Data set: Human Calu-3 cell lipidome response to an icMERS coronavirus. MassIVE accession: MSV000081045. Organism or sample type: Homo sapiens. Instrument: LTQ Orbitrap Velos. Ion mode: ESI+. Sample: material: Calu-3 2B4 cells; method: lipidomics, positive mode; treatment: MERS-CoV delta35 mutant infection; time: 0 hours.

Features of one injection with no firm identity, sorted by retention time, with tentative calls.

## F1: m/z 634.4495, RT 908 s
121.0644 (23, C8H9O+), 128.9531 (3), 131.0699 (5, C6H11O3+), 133.0856 (100, C6H13O3+), 147.0801 (13, C10H11O+), 149.0962 (5, C10H13O+), 163.1121 (4), 165.0904 (28, C10H13O2+), 167.1066 (4, C10H15O2+), 175.0968 (4, C8H15O4+), 177.1119 (22, C8H17O4+), 191.1067 (5, C12H15O2+), 193.1220 (4, C12H17O2+), 209.1168 (11, C12H17O3+), 247.2048 (58, C17H27O+), 273.2206 (6, C19H29O+), 291.2311 (93, C19H31O2+), 335.2580 (6, C21H35O3+), 491.2859 (4)
Assignment: Tentatively Nonoxynol-9, CCCCCCCCCc1ccc(OCCOCCOCCOCCOCCOCCOCCOCCOCCO)cc1 (C33H60O10, [M+NH4]+). Likely class: Phenol ethers. Estimated probability 0.52.
Chance of each structure for C33H60O10 [M+NH4]+: Nonoxynol-9, CCCCCCCCCc1ccc(OCCOCCOCCOCCOCCOCCOCCOCCOCCO)cc1: 0.52 | CCC(C)CCC(CC)c1ccc(OCCOCCOCCOCCOCCOCCOCCOCCOCCO)cc1: 0.07 | CCC(C)CC(C)(CC)c1ccc(OCCOCCOCCOCCOCCOCCOCCOCCOCCO)cc1: 0.06 | CCCCCCC(C)(C)c1ccc(OCCOCCOCCOCCOCCOCCOCCOCCOCCO)cc1: 0.05 | something else: 0.30

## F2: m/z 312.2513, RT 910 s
103.9756 (8), 109.1005 (14, C8H13+), 111.1158 (10, C8H15+), 121.0644 (29, C8H9O+), 123.1152 (11), 128.9534 (46), 133.1646 (7), 135.0438 (10, C8H7O2+), 135.1163 (8, C10H15+), 149.0591 (21, C9H9O2+), 165.0896 (19, C10H13O2+), 165.1623 (11), 183.1010 (100, C10H15O3+), 226.8997 (8), 253.2540 (11), 253.8897 (14), 256.3030 (7), 270.2781 (48), 281.2456 (17), 312.2538 (97, C18H34NO3+ (precursor))
Assignment: Likely NP-40, CC(C)(C)CC(C)(C)c1ccc(OCCOCCO)cc1 (C18H30O3, [M+NH4]+). This scan alone may not settle the call. Estimated probability 0.71.
Chance of each structure for C18H30O3 [M+NH4]+: NP-40, CC(C)(C)CC(C)(C)c1ccc(OCCOCCO)cc1: 0.71 | something else: 0.29

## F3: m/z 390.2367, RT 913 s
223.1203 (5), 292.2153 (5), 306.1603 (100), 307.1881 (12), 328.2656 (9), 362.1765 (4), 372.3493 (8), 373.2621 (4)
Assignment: Ion formula C21H32N3O4+; adduct and structure open. This scan alone may not settle the call.

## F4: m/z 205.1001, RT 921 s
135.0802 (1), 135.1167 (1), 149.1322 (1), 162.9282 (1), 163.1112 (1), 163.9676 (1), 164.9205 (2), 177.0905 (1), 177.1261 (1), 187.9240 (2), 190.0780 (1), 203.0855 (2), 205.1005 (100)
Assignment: Formula: undetermined. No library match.

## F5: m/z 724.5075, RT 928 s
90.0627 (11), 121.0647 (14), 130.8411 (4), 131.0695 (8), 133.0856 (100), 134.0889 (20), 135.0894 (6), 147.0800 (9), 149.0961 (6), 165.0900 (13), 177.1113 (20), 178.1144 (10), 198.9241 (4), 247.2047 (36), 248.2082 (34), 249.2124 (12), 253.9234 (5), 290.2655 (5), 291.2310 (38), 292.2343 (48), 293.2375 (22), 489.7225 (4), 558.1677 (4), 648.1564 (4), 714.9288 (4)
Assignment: C37H72NO12+; most likely C37H68O12 as [M+NH4]+. No structure assigned. The selected precursor is its M+2 isotope peak. Estimated probability 0.72.

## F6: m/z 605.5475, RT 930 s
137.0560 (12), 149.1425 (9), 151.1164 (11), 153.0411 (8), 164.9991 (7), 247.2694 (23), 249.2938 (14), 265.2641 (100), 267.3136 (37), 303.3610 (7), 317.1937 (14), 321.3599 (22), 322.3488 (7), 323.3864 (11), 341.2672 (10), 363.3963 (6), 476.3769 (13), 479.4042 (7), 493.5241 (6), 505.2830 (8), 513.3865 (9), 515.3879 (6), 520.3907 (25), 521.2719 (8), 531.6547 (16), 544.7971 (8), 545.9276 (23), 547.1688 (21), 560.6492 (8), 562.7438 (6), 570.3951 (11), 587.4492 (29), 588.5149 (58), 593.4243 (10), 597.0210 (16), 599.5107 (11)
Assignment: Ion formula C39H73O4+; adduct and structure open. This scan alone may not settle the call.

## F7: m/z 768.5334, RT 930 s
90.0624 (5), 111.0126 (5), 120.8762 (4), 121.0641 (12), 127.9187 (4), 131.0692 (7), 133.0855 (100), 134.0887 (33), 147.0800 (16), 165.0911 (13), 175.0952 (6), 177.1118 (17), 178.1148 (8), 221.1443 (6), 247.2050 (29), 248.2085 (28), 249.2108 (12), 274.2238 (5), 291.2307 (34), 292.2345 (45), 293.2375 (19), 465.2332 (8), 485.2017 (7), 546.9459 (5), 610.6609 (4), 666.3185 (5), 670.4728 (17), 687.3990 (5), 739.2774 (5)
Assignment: C39H76NO13+; most likely C39H72O13 as [M+NH4]+. No structure assigned. The selected precursor is its M+2 isotope peak. Estimated probability 0.73.

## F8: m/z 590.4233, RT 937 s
121.0644 (26, C8H9O+), 131.0704 (4, C6H11O3+), 133.0856 (100), 147.0801 (15, C10H11O+), 149.0955 (5, C10H13O+), 163.1111 (3), 165.0906 (35, C10H13O2+), 177.1117 (23), 191.1060 (4, C12H15O2+), 209.1166 (14, C12H17O3+), 221.1363 (4), 247.2049 (55, C17H27O+), 273.2200 (6, C19H29O+), 291.2310 (91, C19H31O2+), 335.2581 (5), 447.2572 (4), 503.2082 (7), 531.2466 (7)
Assignment: [M+NH4]+ of C31H56O9; a weak lead is CCCCCCCCCc1ccc(OCCOCCOCCOCCOCCOCCOCCOCCO)cc1 or something close to it. Likely class: Phenol ethers. Estimated probability 0.52.
Chance of each structure for C31H56O9 [M+NH4]+: CCCCCCCCCc1ccc(OCCOCCOCCOCCOCCOCCOCCOCCO)cc1: 0.40 | CCCCCCC(C)(C)c1ccc(OCCOCCOCCOCCOCCOCCOCCOCCO)cc1: 0.08 | CCCCC(CCCC)c1ccc(OCCOCCOCCOCCOCCOCCOCCOCCO)cc1: 0.04 | CCC(C)CCC(CC)c1ccc(OCCOCCOCCOCCOCCOCCOCCOCCO)cc1: 0.04 | something else: 0.44
